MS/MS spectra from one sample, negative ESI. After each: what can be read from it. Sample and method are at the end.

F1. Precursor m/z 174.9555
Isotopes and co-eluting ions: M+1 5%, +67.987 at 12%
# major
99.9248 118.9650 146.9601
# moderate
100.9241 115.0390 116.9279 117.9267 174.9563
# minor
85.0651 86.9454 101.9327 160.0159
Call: Reads as inorganic or metal-containing ion. It comes off at 423 s. Collision energy 40.

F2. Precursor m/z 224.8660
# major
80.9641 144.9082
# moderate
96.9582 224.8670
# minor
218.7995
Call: Reads as inorganic or metal-containing ion. It comes off at 424 s. Collision energy 40.

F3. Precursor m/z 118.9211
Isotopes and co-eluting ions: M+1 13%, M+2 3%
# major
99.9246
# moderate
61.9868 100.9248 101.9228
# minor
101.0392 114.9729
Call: Reads as inorganic or metal-containing ion. It comes off at 424 s. Collision energy 40.

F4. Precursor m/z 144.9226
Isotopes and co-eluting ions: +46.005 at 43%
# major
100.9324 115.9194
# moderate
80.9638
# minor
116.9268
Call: Reads as inorganic or metal-containing ion. It comes off at 424 s. Collision energy 40.

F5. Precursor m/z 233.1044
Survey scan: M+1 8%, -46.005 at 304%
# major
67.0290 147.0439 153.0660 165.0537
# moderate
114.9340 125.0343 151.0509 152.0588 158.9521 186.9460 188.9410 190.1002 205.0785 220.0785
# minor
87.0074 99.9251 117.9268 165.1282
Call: Ranked ion formulas (unconfirmed): C11H13N4O2- 0.95. Assuming C11H13N4O2-: fragment formulas: 153.0660 C7H9N2O2-, 151.0509 C7H7N2O2-, 147.0439 C9H7O2-, 125.0343 C5H5N2O2-, 67.0290 C3H3N2-. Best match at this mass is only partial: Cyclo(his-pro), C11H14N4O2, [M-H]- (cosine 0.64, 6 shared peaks). It comes off at 424 s. Collision energy 40.

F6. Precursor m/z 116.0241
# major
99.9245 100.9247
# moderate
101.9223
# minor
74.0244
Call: Reads as inorganic or metal-containing ion. The spectrum may be mixed. It comes off at 424 s. Collision energy 40.

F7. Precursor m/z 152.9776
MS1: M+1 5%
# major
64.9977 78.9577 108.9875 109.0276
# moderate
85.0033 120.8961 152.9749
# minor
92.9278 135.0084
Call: Reads as inorganic or metal-containing ion. It comes off at 425 s. Collision energy 40.

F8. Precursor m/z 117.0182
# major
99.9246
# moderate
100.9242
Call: Ion formula C4H5O4-; adduct and structure open. The spectrum may be mixed. It comes off at 425 s. Collision energy 40.

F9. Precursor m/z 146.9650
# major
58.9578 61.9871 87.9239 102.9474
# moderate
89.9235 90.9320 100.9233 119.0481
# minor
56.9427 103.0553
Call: Reads as inorganic or metal-containing ion. The spectrum may be mixed. It comes off at 425 s. Collision energy 40.

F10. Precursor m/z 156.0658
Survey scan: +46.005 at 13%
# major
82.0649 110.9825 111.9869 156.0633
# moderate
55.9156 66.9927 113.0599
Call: Losses from the precursor: HNCO to 113.0599, C2H2O3 to 82.0649. No confident formula. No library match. It comes off at 425 s. Collision energy 40.

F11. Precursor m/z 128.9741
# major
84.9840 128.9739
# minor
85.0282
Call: Reads as inorganic or metal-containing ion. A better scan would help confirm this. The spectrum may be mixed. It comes off at 426 s. Collision energy 40.

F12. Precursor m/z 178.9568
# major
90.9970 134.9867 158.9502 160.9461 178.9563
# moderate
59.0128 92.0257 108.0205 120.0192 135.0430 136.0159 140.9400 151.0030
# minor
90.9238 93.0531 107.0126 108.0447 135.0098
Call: Losses from the precursor: H2O to 160.9461, HF to 158.9502. No confident formula. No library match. The spectrum may be mixed. It comes off at 426 s. Collision energy 40.

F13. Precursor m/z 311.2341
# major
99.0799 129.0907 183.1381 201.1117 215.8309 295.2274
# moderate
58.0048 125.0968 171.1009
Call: Best ion formula, uncertain: C17H31N2O3-. It comes off at 426 s. Collision energy 40.
Peaks: m/z 183.1381 C11H19O2- | m/z 171.1009 C9H15O3- | m/z 129.0907 C7H13O2- | m/z 125.0968 C8H13O- | m/z 99.0799 C6H11O-

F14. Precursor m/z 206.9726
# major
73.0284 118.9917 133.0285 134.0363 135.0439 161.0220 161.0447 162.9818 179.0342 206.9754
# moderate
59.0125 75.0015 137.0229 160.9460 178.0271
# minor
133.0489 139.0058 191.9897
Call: Losses from the precursor: CO2 to 162.9818. No confident formula. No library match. The spectrum may be mixed. It comes off at 427 s. Collision energy 40.

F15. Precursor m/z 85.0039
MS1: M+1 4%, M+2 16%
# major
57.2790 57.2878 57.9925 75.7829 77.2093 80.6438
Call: Ion formula C2HN2O2-; adduct and structure open. A better scan would help confirm this. Much of the strong signal is not assigned to this ion. It comes off at 427 s. Collision energy 40.
